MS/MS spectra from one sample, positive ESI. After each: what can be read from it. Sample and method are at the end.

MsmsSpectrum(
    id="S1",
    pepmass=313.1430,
    peaks=[(149.0233, 100, "C8H5O3+"), (91.0552, 68), (313.1418, 43, "precursor"), (205.0861, 33, "C12H13O3+"), (239.0706, 4, "C15H11O3+ (loss of C4H10O)")]
)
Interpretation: Likely Benzyl butyl phthalate, CCCCOC(=O)c1ccccc1C(=O)OCc1ccccc1 or a close isomer (C19H20O4, [M+H]+). Likely class: Benzene and substituted derivatives. tR 68 s.
Structure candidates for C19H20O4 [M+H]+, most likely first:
- 72% Benzyl butyl phthalate, CCCCOC(=O)c1ccccc1C(=O)OCc1ccccc1
- 28% other

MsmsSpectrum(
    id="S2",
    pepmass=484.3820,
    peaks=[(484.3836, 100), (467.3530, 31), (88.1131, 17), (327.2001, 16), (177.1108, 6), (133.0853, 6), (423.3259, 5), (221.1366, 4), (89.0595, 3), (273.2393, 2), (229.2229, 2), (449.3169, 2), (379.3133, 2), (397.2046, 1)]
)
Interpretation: Tentative composition C24H54NO8+. A better scan would help confirm this. tR 69 s.

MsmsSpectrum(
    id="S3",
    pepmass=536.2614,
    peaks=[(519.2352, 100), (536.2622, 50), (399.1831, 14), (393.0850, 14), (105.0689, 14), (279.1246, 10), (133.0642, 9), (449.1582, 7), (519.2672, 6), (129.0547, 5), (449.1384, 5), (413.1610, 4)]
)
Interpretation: Ranked ion formulas (unconfirmed): C31H38NO7+ (score 0.14, explains 75%). Neutral losses: NH3 to 519.2352. By mass alone: 105.0689 C8H9+. tR 69 s.

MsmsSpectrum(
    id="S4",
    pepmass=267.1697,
    peaks=[(98.9843, 100, "H4O4P+"), (267.1721, 69, "precursor"), (155.0472, 32, "C4H12O4P+"), (211.1100, 28, "C8H20O4P+ (loss of C4H8)"), (80.9741, 7, "H2O3P+"), (133.0604, 5), (249.2263, 5)]
)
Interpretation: [M+H]+ of C12H27O4P, probably Tributyl phosphate, CCCCOP(=O)(OCCCC)OCCCC. tR 70 s.
Structure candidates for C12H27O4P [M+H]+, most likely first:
- 78% Tributyl phosphate, CCCCOP(=O)(OCCCC)OCCCC
- 6% Triisobutyl phosphate, CC(C)COP(=O)(OCC(C)C)OCC(C)C
- 16% other

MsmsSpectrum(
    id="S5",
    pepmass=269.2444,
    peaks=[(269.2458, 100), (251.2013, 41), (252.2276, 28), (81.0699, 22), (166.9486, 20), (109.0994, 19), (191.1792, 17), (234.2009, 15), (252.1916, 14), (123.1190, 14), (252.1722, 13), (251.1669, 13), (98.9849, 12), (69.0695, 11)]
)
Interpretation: By mass alone: 69.0695 C5H9+. tR 70 s.

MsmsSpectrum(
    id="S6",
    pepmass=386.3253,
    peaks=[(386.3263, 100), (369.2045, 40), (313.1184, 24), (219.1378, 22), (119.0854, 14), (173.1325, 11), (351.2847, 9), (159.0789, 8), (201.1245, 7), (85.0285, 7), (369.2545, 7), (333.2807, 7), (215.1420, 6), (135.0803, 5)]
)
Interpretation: By mass alone: 173.1325 C13H17+, 119.0854 C9H11+, 85.0285 C4H5O2+. tR 71 s.

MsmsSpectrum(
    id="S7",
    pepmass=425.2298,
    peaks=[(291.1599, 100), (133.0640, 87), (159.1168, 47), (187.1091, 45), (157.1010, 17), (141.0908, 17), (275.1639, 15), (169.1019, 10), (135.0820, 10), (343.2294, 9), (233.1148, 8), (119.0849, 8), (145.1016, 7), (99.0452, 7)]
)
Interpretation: By mass alone: 169.1019 C13H13+, 159.1168 C12H15+, 157.1010 C12H13+, 145.1016 C11H13+, 119.0849 C9H11+. tR 71 s.

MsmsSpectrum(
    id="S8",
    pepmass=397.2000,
    peaks=[(397.2015, 100, "precursor"), (135.0804, 32, "C9H11O+"), (207.1011, 31, "C12H15O3+"), (263.1277, 31, "C15H19O4+"), (119.0852, 20, "C9H11+"), (133.0647, 14, "C9H9O+"), (107.0859, 11, "C8H11+"), (199.1112, 7, "C14H15O+"), (101.0226, 4, "C4H5O3+"), (149.0966, 4, "C10H13O+"), (171.1165, 4, "C13H15+"), (129.0544, 4, "C6H9O3+"), (157.1024, 4), (145.1019, 3, "C11H13+")]
)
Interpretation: Tentative composition C24H29O5+. tR 72 s.
Structure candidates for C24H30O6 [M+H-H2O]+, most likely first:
- 10% Dimethyldibenzylidene sorbitol, Cc1ccc(C2OC3COC(c4ccc(C)c(C)c4)OC3C(C(O)CO)O2)cc1C
- 3% Cc1cc(C)cc(C2OC3COC(c4cc(C)cc(C)c4)OC3C(C(O)CO)O2)c1
- 87% other

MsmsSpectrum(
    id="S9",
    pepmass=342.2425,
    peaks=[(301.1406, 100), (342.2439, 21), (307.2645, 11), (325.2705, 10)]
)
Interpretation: Tentative composition C22H32NO2+. Another ion of the same compound would help confirm this. Some main peaks are unassigned, so the spectrum may be mixed. tR 79 s.

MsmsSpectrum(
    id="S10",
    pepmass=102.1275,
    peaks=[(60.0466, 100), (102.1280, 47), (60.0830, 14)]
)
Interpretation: Tentative composition C6H16N+. tR 80 s.

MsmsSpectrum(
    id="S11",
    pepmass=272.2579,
    peaks=[(272.2586, 100, "precursor"), (212.2368, 47, "C14H30N+ (loss of C2H4O2)"), (255.2336, 14), (87.0442, 11, "C4H7O2+"), (230.2452, 6), (237.2209, 5, "C16H29O+ (loss of H2O + NH3)"), (254.2481, 4, "C16H32NO+ (loss of H2O)"), (254.2093, 3), (219.1110, 2), (255.1982, 2), (81.0687, 2)]
)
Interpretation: [M+H]+ of C16H33NO2; a weak lead is N-dodecyl-N-(2-hydroxyethyl)acetamide, CCCCCCCCCCCCN(CCO)C(C)=O or something close to it. A better scan would help confirm this. tR 80 s.
Structure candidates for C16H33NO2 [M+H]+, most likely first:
- 52% N-dodecyl-N-(2-hydroxyethyl)acetamide, CCCCCCCCCCCCN(CCO)C(C)=O
- 48% other

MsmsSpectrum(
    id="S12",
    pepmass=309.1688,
    peaks=[(133.0640, 100, "C9H9O+"), (231.1024, 86, "C14H15O3+ (loss of C3H10O2)"), (249.1117, 46, "C14H17O4+ (loss of C3H8O)"), (159.1190, 15), (281.2129, 13), (187.1092, 13), (105.0720, 11), (292.2567, 10), (201.0919, 10), (141.0892, 8), (159.0813, 8), (253.1432, 7, "C14H21O4+ (loss of C3H4O)"), (291.2162, 6), (133.1011, 5, "C10H13+")]
)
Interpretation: Tentative composition C17H25O5+. A better scan would help confirm this. tR 80 s.

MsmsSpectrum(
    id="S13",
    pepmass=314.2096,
    peaks=[(119.0853, 100, "C9H11+"), (314.2111, 23, "precursor"), (279.1744, 22, "C20H23O+ (loss of H2O + NH3)"), (249.1619, 11, "C19H21+ (loss of CH7NO2)"), (297.2410, 11), (261.1636, 7, "C20H21+ (loss of 2 H2O + NH3)"), (279.2329, 7)]
)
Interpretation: C20H28NO2+; most likely C20H24O2 as [M+NH4]+. No structure assigned. tR 80 s.

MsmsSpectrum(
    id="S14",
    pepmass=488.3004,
    peaks=[(488.3004, 100, "precursor"), (471.2718, 49, "C28H39O6+ (loss of NH3)"), (249.1096, 48), (415.2079, 36), (133.0641, 24, "C9H9O+"), (119.0853, 21, "C9H11+"), (309.1680, 10, "C17H25O5+"), (135.0799, 9, "C9H11O+"), (391.3478, 7), (231.1029, 7, "C17H13N+•"), (281.1354, 6), (177.1328, 5), (233.1173, 4, "C14H17O3+"), (141.0898, 3)]
)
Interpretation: Tentative composition C28H42NO6+. tR 83 s.

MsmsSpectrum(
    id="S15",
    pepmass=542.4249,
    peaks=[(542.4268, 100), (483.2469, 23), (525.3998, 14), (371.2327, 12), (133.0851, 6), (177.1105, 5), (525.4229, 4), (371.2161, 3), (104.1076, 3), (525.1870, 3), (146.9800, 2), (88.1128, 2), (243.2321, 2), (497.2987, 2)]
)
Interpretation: Tentative composition C27H60NO9+. A better scan would help confirm this. tR 84 s.

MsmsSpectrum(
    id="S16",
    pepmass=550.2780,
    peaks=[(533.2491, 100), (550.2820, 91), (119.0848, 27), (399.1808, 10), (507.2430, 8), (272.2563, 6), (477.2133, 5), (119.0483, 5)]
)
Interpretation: Neutral losses: NH3 to 533.2491. By mass alone: 119.0848 C9H11+. tR 84 s.

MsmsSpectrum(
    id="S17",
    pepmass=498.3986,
    peaks=[(498.4005, 100, "precursor"), (481.3724, 31, "C25H53O8+ (loss of NH3)"), (327.2018, 19, "C14H31O8+"), (184.0755, 7), (133.0841, 6), (372.9588, 5), (481.2598, 4), (89.0597, 3, "C4H9O2+"), (372.9786, 2), (186.0746, 2), (438.1898, 2), (463.3615, 2, "C25H51O7+ (loss of H2O + NH3)"), (177.1230, 1), (185.0836, 1)]
)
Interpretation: [M+NH4]+ of C25H52O8; a weak lead is CCCCCCCCCCCOCCOCCOCCOCCOCCOCCOCCO or something close to it. Likely class: Organooxygen compounds. A better scan would help confirm this. tR 86 s.
Structure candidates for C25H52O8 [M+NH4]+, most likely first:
- 53% CCCCCCCCCCCOCCOCCOCCOCCOCCOCCOCCO
- 47% other

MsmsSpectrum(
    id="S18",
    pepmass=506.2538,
    peaks=[(489.2261, 100, "C30H33O6+ (loss of NH3)"), (365.2698, 30), (105.0690, 16, "C8H9+"), (369.1699, 13, "C22H25O5+"), (249.1123, 13, "C14H17O4+"), (383.1534, 4), (119.0482, 4, "C8H7O+")]
)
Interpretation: Tentative composition C30H36NO6+. tR 86 s.

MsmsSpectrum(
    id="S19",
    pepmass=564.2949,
    peaks=[(547.2674, 100, "C33H39O7+ (loss of NH3)"), (564.2952, 52, "precursor"), (119.0854, 23, "C9H11+"), (413.1945, 15, "C24H29O6+"), (279.1204, 7), (133.0642, 4, "C9H9O+")]
)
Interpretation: Tentative composition C33H42NO7+. tR 87 s.

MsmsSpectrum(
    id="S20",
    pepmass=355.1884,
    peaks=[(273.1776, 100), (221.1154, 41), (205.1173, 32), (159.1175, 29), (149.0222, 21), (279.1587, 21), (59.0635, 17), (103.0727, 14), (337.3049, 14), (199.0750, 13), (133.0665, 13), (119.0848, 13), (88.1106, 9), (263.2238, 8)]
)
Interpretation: By mass alone: 159.1175 C12H15+, 119.0848 C9H11+. tR 88 s.

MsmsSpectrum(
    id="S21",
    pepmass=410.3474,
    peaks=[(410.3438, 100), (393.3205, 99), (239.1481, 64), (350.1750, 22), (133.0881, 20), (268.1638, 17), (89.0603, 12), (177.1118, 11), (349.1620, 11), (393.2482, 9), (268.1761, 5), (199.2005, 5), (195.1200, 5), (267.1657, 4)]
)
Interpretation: Neutral losses: NH3 to 393.3205. By mass alone: 89.0603 C4H9O2+. tR 88 s.

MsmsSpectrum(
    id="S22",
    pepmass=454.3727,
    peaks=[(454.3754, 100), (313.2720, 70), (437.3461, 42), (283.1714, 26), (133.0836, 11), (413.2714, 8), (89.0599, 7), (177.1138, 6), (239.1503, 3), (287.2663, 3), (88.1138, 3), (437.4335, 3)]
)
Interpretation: Tentative composition C23H52NO7+. tR 88 s.

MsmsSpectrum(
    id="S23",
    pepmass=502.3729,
    peaks=[(502.3698, 100, "precursor"), (485.3453, 50, "C27H49O7+ (loss of NH3)"), (359.2050, 16, "C18H31O7+"), (361.2726, 16), (485.2899, 13), (291.2333, 5), (484.2901, 4), (88.1126, 4), (165.0903, 4, "C10H13O2+"), (133.0853, 4), (119.0865, 3), (189.1620, 3), (247.2048, 3, "C17H27O+"), (484.2669, 3)]
)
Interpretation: [M+NH4]+ of C27H48O7; a weak lead is CCCCCCCCCc1ccc(OCCOCCOCCOCCOCCOCCO)cc1 or something close to it. tR 89 s.
Structure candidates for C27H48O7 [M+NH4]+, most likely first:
- 37% CCCCCCCCCc1ccc(OCCOCCOCCOCCOCCOCCO)cc1
- 5% CCCCCCC(C)(C)c1ccc(OCCOCCOCCOCCOCCOCCO)cc1
- 4% CCC(C)CCC(CC)c1ccc(OCCOCCOCCOCCOCCOCCO)cc1
- 3% CCCCCC(C)(CC)c1ccc(OCCOCCOCCOCCOCCOCCO)cc1
- 51% other

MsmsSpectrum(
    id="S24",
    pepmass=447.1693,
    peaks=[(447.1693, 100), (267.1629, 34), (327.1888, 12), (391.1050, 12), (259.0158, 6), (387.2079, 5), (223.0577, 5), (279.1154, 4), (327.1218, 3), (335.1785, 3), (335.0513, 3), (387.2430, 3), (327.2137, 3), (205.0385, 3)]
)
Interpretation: Ranked ion formulas (unconfirmed): C21H27N4O5S+ (score 0.15, explains 70%). Neutral losses: C4H8 to 391.1050. tR 91 s.

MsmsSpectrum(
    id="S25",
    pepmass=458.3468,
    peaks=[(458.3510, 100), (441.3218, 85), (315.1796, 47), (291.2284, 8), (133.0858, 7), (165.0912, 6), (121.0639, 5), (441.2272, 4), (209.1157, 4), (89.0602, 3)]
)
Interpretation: Ranked ion formulas (unconfirmed): C25H48NO6+ (score 0.89, explains 66%). The first would be C25H44O6 as [M+NH4]+. If C25H48NO6+: fragments: 441.3218 C25H45O6+, 315.1796 C16H27O6+, 209.1157 C12H17O3+, 165.0912 C10H13O2+, 121.0639 C8H9O+. Neutral losses: NH3 to 441.3218. tR 91 s.

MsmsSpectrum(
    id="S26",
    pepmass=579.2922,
    peaks=[(301.1411, 100, "C16H22NaO4+"), (579.2889, 28, "precursor")]
)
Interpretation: Tentative composition C32H44NaO8+. tR 92 s.

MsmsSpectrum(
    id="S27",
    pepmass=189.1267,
    peaks=[(189.1267, 100, "precursor"), (133.0641, 99, "C9H9O+ (loss of C4H8)"), (105.0685, 26), (79.0556, 10), (145.0985, 8), (77.0410, 6)]
)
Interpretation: Tentative composition C13H17O+. Another ion of the same compound would help confirm this. tR 93 s.

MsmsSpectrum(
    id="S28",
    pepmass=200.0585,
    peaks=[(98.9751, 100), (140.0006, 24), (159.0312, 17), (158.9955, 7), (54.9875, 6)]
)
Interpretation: Reads as calcium adduct ion (CaC7H14NO3+). tR 93 s.

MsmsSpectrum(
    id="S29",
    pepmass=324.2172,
    peaks=[(324.2152, 100, "precursor"), (149.0230, 68, "C8H5O3+"), (279.1578, 54, "C16H23O4+ (loss of C2H7N)"), (205.0864, 22), (279.0902, 4)]
)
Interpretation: Composition C18H30NO4+; not identified further. A better scan would help confirm this. tR 93 s.

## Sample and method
Run type: pooled QC
Title: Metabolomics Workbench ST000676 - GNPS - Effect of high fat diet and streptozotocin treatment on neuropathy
